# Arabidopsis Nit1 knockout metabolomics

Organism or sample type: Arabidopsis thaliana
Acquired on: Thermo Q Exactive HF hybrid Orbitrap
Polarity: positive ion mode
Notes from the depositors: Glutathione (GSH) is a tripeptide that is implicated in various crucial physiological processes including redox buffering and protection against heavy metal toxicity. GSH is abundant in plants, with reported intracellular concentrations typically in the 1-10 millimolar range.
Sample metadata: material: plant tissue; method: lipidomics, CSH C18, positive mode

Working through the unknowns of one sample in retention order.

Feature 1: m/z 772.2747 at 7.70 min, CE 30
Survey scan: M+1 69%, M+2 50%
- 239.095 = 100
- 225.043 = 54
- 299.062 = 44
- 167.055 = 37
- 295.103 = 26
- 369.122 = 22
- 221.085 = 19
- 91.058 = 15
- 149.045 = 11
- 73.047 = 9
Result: Likely siloxane background ion.

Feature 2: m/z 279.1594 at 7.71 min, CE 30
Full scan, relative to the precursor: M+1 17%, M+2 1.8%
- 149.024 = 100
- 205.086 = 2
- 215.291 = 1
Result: Tentatively Dibutyl phthalate, CCCCOC(=O)c1ccccc1C(=O)OCCCC or a related isomer (C16H22O4, [M+H]+). Class: Benzene and substituted derivatives.
Peak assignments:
m/z 149.024 C8H5O3+ (loss of C8H18O)
Structure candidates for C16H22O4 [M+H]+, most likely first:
Dibutyl phthalate, CCCCOC(=O)c1ccccc1C(=O)OCCCC 0.47
Diisobutyl phthalate, CC(C)COC(=O)c1ccccc1C(=O)OCC(C)C 0.05
Octyl hydrogen phthalate, CCCCCCCCOC(=O)c1ccccc1C(=O)O 0.04
none of these 0.44

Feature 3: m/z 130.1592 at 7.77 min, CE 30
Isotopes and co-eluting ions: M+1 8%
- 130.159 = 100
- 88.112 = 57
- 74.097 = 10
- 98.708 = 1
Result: Ion formula C8H20N+; adduct and structure open. Class: Organonitrogen compounds.
Peak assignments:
m/z 130.159 precursor
m/z 88.112 C5H14N+ (loss of C3H6)
m/z 74.097 C4H12N+ (loss of C4H8)

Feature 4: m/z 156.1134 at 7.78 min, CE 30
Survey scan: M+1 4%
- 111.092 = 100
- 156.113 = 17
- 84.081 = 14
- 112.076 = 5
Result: Likely formula C7H13N3O ([M+H]+, ion C7H14N3O+). Class: Carboxylic acids and derivatives.
Peak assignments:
m/z 156.113 precursor
m/z 112.076 C6H10NO+ (loss of CH4N2)
m/z 111.092 C6H11N2+ (loss of CH3NO)
m/z 84.081 C5H10N+ (loss of C2H4N2O)

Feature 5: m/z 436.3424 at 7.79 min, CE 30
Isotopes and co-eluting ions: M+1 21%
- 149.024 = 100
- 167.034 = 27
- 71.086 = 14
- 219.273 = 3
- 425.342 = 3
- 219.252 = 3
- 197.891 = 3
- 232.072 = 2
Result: Likely formula C26H42O4 ([M+NH4]+, ion C26H46NO4+). Class: Benzene and substituted derivatives.
Peak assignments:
m/z 167.034 C8H7O4+
m/z 149.024 C8H5O3+
m/z 71.086 C5H11+
Structure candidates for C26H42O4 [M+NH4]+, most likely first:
Dinonyl phthalate, CCCCCCCCCOC(=O)c1ccccc1C(=O)OCCCCCCCCC 0.11
Octyl decyl phthalate, CCCCCCCCCCOC(=O)c1ccccc1C(=O)OCCCCCCCC 0.05
1-O-heptyl 2-O-undecyl benzene-1,2-dicarboxylate, CCCCCCCCCCCOC(=O)c1ccccc1C(=O)OCCCCCCC 0.04
bis(2-ethylheptyl) benzene-1,2-dicarboxylate, CCCCCC(CC)COC(=O)c1ccccc1C(=O)OCC(CC)CCCCC 0.03
none of these 0.77

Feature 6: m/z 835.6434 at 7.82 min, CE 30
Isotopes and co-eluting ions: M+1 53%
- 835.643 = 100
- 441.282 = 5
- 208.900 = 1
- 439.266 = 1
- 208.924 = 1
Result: Tentatively 16:0-Glc-Stigmasterol, CCCCCCCCCCCCCCCC(=O)OCC1OC(OC2CCC3(C)C(=CCC4C3CCC3(C)C(C(C)C=CC(CC)C(C)C)CCC43)C2)C(O)C(O)C1O or a related isomer (C51H88O7, [M+Na]+).
Peak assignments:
m/z 835.643 precursor
m/z 441.282 C22H42NaO7+
m/z 439.266 C22H40NaO7+

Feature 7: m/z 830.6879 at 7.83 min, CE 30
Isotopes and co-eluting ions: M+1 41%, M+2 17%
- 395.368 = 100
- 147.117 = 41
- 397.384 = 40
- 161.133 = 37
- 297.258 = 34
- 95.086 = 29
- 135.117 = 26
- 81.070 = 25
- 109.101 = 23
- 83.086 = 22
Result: Tentatively 16:0-Glc-Stigmasterol, CCCCCCCCCCCCCCCC(=O)OCC1OC(OC2CCC3(C)C(=CCC4C3CCC3(C)C(C(C)C=CC(CC)C(C)C)CCC43)C2)C(O)C(O)C1O or a related isomer (C51H88O7, [M+NH4]+). Class: Steroids and steroid derivatives.
Peak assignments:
m/z 397.384 C29H49+
m/z 395.368 C29H47+
m/z 297.258 C22H33+
m/z 161.133 C12H17+
m/z 147.117 C11H15+
m/z 135.117 C10H15+
m/z 109.101 C8H13+
m/z 95.086 C7H11+
m/z 83.086 C6H11+
m/z 81.070 C6H9+
Structure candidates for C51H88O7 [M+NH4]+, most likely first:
16:0-Glc-Stigmasterol, CCCCCCCCCCCCCCCC(=O)OCC1OC(OC2CCC3(C)C(=CCC4C3CCC3(C)C(C(C)C=CC(CC)C(C)C)CCC43)C2)C(O)C(O)C1O 0.51
CCCCCCCCCCCCCCCCC(=O)OCC1OC(OC2CCC3(C)C(=CCC4C3CCC3(C)C(C(C)C=CC(C)C(C)C)CCC43)C2)C(O)C(O)C1O 0.07
none of these 0.42

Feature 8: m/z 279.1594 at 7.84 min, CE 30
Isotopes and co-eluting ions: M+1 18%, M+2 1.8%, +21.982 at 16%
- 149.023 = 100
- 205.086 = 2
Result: Tentatively Dibutyl phthalate, CCCCOC(=O)c1ccccc1C(=O)OCCCC or a related isomer (C16H22O4, [M+H]+). Class: Benzene and substituted derivatives.
Peak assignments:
m/z 149.023 C8H5O3+ (loss of C8H18O)
Structure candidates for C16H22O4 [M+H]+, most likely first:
Dibutyl phthalate, CCCCOC(=O)c1ccccc1C(=O)OCCCC 0.47
Diisobutyl phthalate, CC(C)COC(=O)c1ccccc1C(=O)OCC(C)C 0.06
Octyl hydrogen phthalate, CCCCCCCCOC(=O)c1ccccc1C(=O)O 0.05
none of these 0.42

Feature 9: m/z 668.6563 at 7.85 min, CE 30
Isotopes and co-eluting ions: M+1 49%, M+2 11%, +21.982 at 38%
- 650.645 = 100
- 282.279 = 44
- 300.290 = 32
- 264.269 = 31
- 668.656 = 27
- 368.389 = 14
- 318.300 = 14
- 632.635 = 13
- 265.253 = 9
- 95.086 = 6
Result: Likely the lipid Cer 42:0;O3 (C42H85NO4, [M+H]+).
Peak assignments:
m/z 668.656 precursor
m/z 650.645 C42H84NO3+ (loss of H2O)
m/z 632.635 C42H82NO2+ (loss of 2 H2O)
m/z 368.389 C24H50NO+
m/z 318.300 C18H40NO3+
m/z 300.290 C18H38NO2+
m/z 282.279 C18H36NO+
m/z 265.253 C18H33O+
m/z 264.269 C18H34N+
m/z 95.086 C7H11+

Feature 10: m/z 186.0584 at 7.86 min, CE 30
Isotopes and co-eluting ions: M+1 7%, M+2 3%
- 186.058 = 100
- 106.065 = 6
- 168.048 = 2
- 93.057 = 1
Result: Best ion formula, uncertain: C8H12NO2S+. This spectrum alone may not be enough to confirm it.
Peak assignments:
m/z 186.058 precursor
m/z 168.048 C8H10NOS+ (loss of H2O)
m/z 106.065 C7H8N+ (loss of CH4O2S)
m/z 93.057 C6H7N+•

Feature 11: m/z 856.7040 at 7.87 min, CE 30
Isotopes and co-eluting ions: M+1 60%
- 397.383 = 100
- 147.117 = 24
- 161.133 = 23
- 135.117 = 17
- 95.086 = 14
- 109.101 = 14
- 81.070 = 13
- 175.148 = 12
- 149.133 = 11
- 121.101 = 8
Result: Tentatively CCCCCCC=CCC=CCCCCCCC(=O)OCC1OC(OC2CCC3(C)C(=CCC4C3CCC3(C)C(C(C)CCC(CC)C(C)C)CCC43)C2)C(O)C(O)C1O or a related isomer (C53H90O7, [M+NH4]+). Class: Steroids and steroid derivatives.
Peak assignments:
m/z 397.383 C29H49+
m/z 175.148 C13H19+
m/z 161.133 C12H17+
m/z 149.133 C11H17+
m/z 147.117 C11H15+
m/z 135.117 C10H15+
m/z 121.101 C9H13+
m/z 109.101 C8H13+
m/z 95.086 C7H11+
m/z 81.070 C6H9+
Structure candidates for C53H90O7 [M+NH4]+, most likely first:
CCCCCCC=CCC=CCCCCCCC(=O)OCC1OC(OC2CCC3(C)C(=CCC4C3CCC3(C)C(C(C)CCC(CC)C(C)C)CCC43)C2)C(O)C(O)C1O 0.21
CCCCCC=CCC=CCCCCCCCC(=O)OC1C(O)C(CO)OC(OC2CCC3(C)C(=CCC4C3CCC3(C)C(C(C)CCC(CC)C(C)C)CCC43)C2)C1O 0.05
none of these 0.74

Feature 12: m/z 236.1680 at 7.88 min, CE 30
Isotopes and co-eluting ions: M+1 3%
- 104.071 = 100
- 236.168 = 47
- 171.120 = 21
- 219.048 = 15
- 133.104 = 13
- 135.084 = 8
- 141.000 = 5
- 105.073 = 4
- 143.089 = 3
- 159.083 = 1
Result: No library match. Formula candidates: C11H26NO2S+ (70% of fragment height). If right, neutral C11H25NO2S, [M+H]+. Assuming C11H26NO2S+: fragment formulas: 171.120 C10H19S+, 135.084 C6H15OS+, 133.104 C7H17S+, 104.071 C4H10NO2+.

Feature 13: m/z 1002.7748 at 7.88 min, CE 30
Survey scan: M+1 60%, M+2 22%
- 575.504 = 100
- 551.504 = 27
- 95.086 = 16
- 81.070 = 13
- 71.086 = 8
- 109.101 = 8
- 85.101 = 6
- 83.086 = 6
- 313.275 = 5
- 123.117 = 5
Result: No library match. Formula: undetermined. Small ions: 109.101 C8H13+, 95.086 C7H11+, 85.101 C6H13+, 83.086 C6H11+, 81.070 C6H9+, 71.086 C5H11+.

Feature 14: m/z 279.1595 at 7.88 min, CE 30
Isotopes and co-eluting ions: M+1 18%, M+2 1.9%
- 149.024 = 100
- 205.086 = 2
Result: Tentatively Dibutyl phthalate, CCCCOC(=O)c1ccccc1C(=O)OCCCC or a related isomer (C16H22O4, [M+H]+). Class: Benzene and substituted derivatives.
Peak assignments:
m/z 149.024 C8H5O3+ (loss of C8H18O)
Structure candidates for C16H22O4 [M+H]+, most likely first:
Dibutyl phthalate, CCCCOC(=O)c1ccccc1C(=O)OCCCC 0.48
Diisobutyl phthalate, CC(C)COC(=O)c1ccccc1C(=O)OCC(C)C 0.06
Octyl hydrogen phthalate, CCCCCCCCOC(=O)c1ccccc1C(=O)O 0.05
none of these 0.41

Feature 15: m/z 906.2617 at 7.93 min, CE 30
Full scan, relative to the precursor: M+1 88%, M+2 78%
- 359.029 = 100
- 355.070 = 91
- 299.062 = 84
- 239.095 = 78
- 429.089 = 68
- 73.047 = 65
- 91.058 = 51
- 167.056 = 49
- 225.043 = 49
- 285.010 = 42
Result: Likely siloxane background ion.

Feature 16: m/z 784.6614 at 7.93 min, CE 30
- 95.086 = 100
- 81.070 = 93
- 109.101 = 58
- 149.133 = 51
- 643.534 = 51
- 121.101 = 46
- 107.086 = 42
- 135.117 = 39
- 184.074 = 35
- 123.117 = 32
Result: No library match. Formula: undetermined. Small ions: 149.133 C11H17+, 135.117 C10H15+, 123.117 C9H15+, 121.101 C9H13+, 109.101 C8H13+, 107.086 C8H11+, 95.086 C7H11+, 81.070 C6H9+.

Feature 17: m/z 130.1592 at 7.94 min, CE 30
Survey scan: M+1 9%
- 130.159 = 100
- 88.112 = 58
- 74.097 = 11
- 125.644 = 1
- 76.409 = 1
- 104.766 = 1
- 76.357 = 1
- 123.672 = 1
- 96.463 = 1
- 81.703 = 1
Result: Ion formula C8H20N+; adduct and structure open. Class: Organonitrogen compounds.
Peak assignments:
m/z 130.159 precursor
m/z 88.112 C5H14N+ (loss of C3H6)
m/z 74.097 C4H12N+ (loss of C4H8)

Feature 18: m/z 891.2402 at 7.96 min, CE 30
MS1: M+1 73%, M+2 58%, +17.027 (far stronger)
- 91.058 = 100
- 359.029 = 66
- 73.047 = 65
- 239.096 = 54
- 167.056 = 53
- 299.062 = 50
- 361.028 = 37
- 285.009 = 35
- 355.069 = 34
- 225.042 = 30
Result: Likely siloxane background ion.

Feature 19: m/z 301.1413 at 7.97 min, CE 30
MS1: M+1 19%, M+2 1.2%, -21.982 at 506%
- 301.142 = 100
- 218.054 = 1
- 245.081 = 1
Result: Best ion formula, uncertain: C16H22NaO4+. This scan alone may not settle the call.

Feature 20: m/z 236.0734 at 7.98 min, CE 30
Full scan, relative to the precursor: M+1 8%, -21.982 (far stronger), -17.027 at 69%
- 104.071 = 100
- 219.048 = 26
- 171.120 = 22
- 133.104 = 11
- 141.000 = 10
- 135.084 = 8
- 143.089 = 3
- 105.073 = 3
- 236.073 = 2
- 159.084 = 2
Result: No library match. Formula: undetermined. Losses from the precursor: NH3 to 219.048. Small ions: 104.071 C4H10NO2+.

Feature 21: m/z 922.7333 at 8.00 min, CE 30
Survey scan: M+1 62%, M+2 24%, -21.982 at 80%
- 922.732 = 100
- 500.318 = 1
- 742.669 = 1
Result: Best ion formula, uncertain: C52H101NNaO10+.

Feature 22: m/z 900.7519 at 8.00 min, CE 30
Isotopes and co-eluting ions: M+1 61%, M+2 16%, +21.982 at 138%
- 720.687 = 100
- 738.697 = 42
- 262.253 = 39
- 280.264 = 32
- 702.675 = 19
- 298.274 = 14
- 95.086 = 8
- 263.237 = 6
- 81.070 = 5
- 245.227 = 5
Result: Tentatively the lipid HexCer 46:1;O4 (C52H101NO10, [M+H]+).
Peak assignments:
m/z 738.697 C46H92NO5+ (loss of C6H10O5)
m/z 720.687 C46H90NO4+ (loss of C6H12O6)
m/z 702.675 C46H88NO3+ (loss of C6H14O7)
m/z 298.274 C18H36NO2+
m/z 280.264 C18H34NO+
m/z 263.237 C18H31O+
m/z 262.253 C18H32N+
m/z 245.227 C18H29+
m/z 95.086 C7H11+
m/z 81.070 C6H9+

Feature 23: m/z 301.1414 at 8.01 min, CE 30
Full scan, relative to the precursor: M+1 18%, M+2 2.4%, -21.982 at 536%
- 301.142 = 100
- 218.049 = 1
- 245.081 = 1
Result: Best ion formula, uncertain: C16H22NaO4+. This scan alone may not settle the call.

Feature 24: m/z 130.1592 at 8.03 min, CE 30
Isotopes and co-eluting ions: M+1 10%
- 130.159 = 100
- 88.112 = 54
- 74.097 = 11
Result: Ion formula C8H20N+; adduct and structure open. Class: Organonitrogen compounds.
Peak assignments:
m/z 130.159 precursor
m/z 88.112 C5H14N+ (loss of C3H6)
m/z 74.097 C4H12N+ (loss of C4H8)

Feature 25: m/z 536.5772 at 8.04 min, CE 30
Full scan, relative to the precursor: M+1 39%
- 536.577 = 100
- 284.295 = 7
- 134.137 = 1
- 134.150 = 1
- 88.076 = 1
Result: Best ion formula, uncertain: C36H74NO+. Class: Fatty Acyls.
Peak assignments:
m/z 536.577 precursor
m/z 284.295 C18H38NO+
m/z 88.076 C4H10NO+

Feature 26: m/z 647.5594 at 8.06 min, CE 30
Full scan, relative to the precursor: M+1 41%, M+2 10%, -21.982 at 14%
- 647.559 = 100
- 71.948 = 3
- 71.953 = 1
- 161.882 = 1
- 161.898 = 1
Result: Ion formula C39H76NaO5+; adduct and structure open. This ion alone may not settle the call.

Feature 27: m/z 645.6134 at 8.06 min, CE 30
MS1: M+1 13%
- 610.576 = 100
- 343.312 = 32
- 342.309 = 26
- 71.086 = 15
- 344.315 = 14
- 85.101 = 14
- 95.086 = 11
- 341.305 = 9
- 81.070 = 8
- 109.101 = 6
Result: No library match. Formula candidates: C38H81N2O5+ (64% of fragment height). Losses from the precursor: H2O + NH3 to 610.576. Small ions: 109.101 C8H13+, 95.086 C7H11+, 85.101 C6H13+, 81.070 C6H9+, 71.086 C5H11+.

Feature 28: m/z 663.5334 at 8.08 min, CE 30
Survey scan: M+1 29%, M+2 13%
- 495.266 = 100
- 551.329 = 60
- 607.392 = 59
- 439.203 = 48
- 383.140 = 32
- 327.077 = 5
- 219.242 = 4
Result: Ion formula C39H76KO5+; adduct and structure open. This ion alone may not settle the call. Some main peaks are unassigned, so the spectrum may be mixed.

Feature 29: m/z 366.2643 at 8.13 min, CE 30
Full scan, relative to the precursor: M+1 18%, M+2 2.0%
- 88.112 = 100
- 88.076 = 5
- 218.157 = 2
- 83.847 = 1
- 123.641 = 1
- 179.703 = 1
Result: Best ion formula, uncertain: C21H36NO4+.
Peak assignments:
m/z 88.112 C5H14N+
m/z 88.076 C4H10NO+

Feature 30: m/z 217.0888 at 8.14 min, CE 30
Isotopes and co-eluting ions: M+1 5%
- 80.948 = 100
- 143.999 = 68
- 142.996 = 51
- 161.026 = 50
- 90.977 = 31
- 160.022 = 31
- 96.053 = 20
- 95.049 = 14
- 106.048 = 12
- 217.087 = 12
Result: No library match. Formula: undetermined. Losses from the precursor: C4H8 to 161.026. Small ions: 95.049 C6H7O+.

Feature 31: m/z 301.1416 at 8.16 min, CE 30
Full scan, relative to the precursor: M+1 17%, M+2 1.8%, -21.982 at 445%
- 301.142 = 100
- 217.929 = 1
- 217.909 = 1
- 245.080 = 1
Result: Best ion formula, uncertain: C16H22NaO4+. This scan alone may not settle the call.

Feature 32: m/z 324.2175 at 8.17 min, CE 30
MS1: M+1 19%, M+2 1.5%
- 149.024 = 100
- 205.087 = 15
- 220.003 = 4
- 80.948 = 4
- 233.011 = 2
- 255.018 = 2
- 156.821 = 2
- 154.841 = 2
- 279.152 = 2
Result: Ion formula C18H30NO4+; adduct and structure open. Class: Benzene and substituted derivatives. This scan alone may not settle the call.
Peak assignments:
m/z 149.024 C8H5O3+ (loss of C10H25NO)

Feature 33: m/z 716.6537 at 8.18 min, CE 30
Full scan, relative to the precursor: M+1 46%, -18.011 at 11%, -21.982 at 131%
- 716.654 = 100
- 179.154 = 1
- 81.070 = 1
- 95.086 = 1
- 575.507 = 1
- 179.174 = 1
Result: Ion formula C44H87NNaO4+; adduct and structure open. This ion alone may not settle the call.

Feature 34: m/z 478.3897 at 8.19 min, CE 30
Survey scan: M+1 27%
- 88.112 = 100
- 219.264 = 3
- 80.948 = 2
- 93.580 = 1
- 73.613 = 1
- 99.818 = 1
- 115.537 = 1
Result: Ion formula C29H52NO4+; adduct and structure open. Class: Steroids and steroid derivatives.
Peak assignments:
m/z 88.112 C5H14N+
